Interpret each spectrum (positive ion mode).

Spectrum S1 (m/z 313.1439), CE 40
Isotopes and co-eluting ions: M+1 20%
'239.1407','2'|'193.1342','10'|'165.1394','3'|'149.0237','38' "C8H5O3+"|'105.0451','3'|'91.0545','100' "C7H7+"
Identity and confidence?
Likely Benzyl butyl phthalate, CCCCOC(=O)c1ccccc1C(=O)OCc1ccccc1 or a close isomer (C19H20O4, [M+H]+). Class: Benzene and substituted derivatives. Confidence 0.85. RT = 1207 s.
Possible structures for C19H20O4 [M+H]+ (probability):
Benzyl butyl phthalate, CCCCOC(=O)c1ccccc1C(=O)OCc1ccccc1, p=0.85
not listed, p=0.15

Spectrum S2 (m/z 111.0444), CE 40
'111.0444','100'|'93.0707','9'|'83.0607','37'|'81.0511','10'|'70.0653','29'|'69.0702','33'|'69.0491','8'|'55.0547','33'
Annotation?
By mass alone: 55.0547 C4H7+. The spectrum may be mixed. RT = 1215 s

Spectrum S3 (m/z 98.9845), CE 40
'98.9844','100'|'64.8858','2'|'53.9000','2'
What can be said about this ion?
Ion formula probably H4O4P+. Possibly formed in the source. RT = 1217 s

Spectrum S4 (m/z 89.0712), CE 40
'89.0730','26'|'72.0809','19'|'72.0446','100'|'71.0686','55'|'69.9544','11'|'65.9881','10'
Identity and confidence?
Precursor loses NH3 to 72.0446. By mass alone: 72.0446 C3H6NO+. The spectrum may be mixed. RT = 1211 s

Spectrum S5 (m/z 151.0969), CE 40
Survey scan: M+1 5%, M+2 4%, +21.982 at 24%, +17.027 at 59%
'133.1017','6'|'123.1169','3'|'123.0808','3'|'123.0344','2'|'109.1020','5'|'109.0652','5'|'107.0858','8'|'107.0707','3'|
'105.0702','3'|'95.0858','7'|'95.0496','2'|'93.0701','9'|'91.0545','2'|'89.0600','100' "C4H9O2+ (C2H6O2 lost)"|'81.0703','4'|'73.0652','3'|
'67.0547','3'|'66.9109','2'
What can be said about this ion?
Tentatively Triethylene glycol, OCCOCCOCCO or a related isomer (C6H14O4, [M+H]+). Class: Organooxygen compounds. Confidence 0.52. RT = 1217 s.
Possible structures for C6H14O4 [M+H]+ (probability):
Triethylene glycol, OCCOCCOCCO, p=0.46
not listed, p=0.54

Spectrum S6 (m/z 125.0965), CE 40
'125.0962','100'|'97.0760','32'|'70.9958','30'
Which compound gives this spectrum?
Ion formula probably C8H13O+. This ion alone may not settle the call. The spectrum may be mixed. RT = 1216 s

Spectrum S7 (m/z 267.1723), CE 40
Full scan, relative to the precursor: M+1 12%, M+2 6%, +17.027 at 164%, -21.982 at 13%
'267.1729','5' "C12H28O4P+ precursor"|'233.1439','3'|'211.1114','4'|'173.0965','3'|'155.0475','8' "C4H12O4P+"|'98.9844','100' "H4O4P+"|'88.9783','8'|'75.8747','3'|
'67.9804','3'
Best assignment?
Likely Tributyl phosphate, CCCCOP(=O)(OCCCC)OCCCC (C12H27O4P, [M+H]+). Class: Organic phosphoric acids and derivatives. Confidence 0.90. RT = 1213 s.
Possible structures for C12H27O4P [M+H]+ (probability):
Tributyl phosphate, CCCCOP(=O)(OCCCC)OCCCC, p=0.90
not listed, p=0.10

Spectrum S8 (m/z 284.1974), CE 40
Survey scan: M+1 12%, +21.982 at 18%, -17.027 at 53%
'278.9462','65'|'239.1400','100' "C12H19N2O3+ (C2H7N lost)"|'107.0852','41' "C8H11+"|'79.0079','36'|'68.9406','35'|'60.0810','41' "C3H10N+"
Identity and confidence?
Ion formula probably C14H26N3O3+. Confidence 0.66. RT = 1206 s

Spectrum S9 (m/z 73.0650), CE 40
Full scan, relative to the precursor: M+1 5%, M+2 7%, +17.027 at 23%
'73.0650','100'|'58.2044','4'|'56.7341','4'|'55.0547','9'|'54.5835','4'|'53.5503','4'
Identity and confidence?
The ion is C4H9O+. This ion alone may not settle the call. RT = 1216 s

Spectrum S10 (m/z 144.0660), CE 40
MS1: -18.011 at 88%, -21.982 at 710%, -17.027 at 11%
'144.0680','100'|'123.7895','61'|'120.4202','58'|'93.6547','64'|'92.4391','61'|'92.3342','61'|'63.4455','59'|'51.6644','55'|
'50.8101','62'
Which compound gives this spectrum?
Ion formula probably C6H10NO3+. This scan alone may not settle the call. Some main peaks are unassigned, so the spectrum may be mixed. RT = 1209 s

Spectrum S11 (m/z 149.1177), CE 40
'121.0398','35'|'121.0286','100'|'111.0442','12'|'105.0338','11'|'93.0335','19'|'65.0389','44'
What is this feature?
Ion formula probably C7H17O3+. The spectrum may be mixed. RT = 1214 s

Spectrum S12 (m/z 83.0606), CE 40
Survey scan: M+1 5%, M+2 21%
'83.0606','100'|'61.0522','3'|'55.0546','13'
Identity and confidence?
The ion is C4H7N2+. This scan alone may not settle the call. RT = 1217 s

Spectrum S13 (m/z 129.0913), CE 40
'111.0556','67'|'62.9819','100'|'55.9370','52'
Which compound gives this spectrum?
The ion is C7H13O2+. The spectrum may be mixed. RT = 1212 s

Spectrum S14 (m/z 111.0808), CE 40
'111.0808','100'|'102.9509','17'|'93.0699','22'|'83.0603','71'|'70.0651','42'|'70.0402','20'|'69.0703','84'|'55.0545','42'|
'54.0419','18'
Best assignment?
Precursor loses C2H2O to 69.0703. By mass alone: 93.0699 C7H9+, 83.0603 C4H7N2+, 70.0651 C4H8N+, 70.0402 C2H4N3+, 69.0703 C5H9+, 55.0545 C4H7+. Often a marker: 70.0651 (proline immonium); isomers are possible. The spectrum may be mixed. RT = 1209 s

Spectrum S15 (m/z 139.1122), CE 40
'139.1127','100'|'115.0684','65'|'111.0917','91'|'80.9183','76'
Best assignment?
Ion formula probably C9H15O+. This ion alone may not settle the call. The spectrum may be mixed. RT = 1204 s

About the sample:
MS platform: Thermo Q Exactive HF-X Orbitrap
Study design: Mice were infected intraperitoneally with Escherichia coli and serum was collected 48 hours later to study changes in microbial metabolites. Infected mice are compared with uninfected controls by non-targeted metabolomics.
Method: positive ion data-dependent MS/MS
Run type: pooled QC
Sample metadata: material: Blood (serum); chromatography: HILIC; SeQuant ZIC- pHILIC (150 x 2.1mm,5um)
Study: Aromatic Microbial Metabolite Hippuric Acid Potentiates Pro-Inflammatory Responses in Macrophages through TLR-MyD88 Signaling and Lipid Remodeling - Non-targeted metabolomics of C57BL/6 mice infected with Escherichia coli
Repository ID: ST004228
